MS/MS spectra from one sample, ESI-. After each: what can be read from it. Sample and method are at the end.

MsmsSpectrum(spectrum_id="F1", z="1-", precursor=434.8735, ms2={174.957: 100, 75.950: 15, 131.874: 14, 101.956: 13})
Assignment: Reads as inorganic or metal-containing ion. (p = 0.65). tR 171 s. Energy setting: 30.

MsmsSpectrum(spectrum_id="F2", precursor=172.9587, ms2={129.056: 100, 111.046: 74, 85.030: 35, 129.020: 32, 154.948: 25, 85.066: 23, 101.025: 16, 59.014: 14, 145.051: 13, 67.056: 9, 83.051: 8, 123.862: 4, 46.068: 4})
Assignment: No confident match or formula. The spectrum may be mixed. tR 180 s. Energy setting: 30.

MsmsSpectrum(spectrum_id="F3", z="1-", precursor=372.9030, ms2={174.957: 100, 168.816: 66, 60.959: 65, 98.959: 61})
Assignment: Reads as inorganic or metal-containing ion. (p = 0.65). tR 185 s. Energy setting: 30.

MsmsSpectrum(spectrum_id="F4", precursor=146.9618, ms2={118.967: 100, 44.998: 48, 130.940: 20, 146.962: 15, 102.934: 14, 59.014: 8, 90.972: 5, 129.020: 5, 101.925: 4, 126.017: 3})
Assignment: Mass differences fit CO to 118.967. tR 169 s. Energy setting: 30.

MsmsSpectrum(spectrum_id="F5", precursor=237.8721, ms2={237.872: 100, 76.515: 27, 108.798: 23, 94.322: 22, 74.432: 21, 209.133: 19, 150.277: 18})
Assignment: Reads as inorganic or metal-containing ion. This scan alone may not settle the call. (p = 0.78). tR 149 s. Energy setting: 30.

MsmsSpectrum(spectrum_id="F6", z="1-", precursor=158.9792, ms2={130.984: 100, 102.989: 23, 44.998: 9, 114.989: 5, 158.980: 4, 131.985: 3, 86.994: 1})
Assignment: Reads as magnesium adduct ion (MgC3H3O6-). (p = 0.86). tR 174 s. Energy setting: 30.

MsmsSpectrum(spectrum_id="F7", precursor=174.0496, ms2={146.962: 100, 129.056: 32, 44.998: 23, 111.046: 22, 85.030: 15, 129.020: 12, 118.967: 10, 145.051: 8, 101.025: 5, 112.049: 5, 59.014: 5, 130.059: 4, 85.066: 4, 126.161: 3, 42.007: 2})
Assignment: Ion formula C7H9O5-; adduct and structure open. What was isolated is the M+1 isotope of that ion. tR 171 s. Energy setting: 30.

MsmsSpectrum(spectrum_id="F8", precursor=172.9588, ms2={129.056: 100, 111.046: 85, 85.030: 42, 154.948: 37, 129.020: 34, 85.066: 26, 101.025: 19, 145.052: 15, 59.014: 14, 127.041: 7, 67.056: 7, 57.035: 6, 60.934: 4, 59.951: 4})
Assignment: Mass differences fit H2O to 154.948. The spectrum may be mixed. tR 149 s. Energy setting: 30.

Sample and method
Mass spectrometer: Thermo Orbitrap Exploris 120
Treatment: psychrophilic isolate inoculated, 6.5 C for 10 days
Group: psychrophile
Material: sterilized milk culture
Strain: isolate A40
Method: negative ion mode
This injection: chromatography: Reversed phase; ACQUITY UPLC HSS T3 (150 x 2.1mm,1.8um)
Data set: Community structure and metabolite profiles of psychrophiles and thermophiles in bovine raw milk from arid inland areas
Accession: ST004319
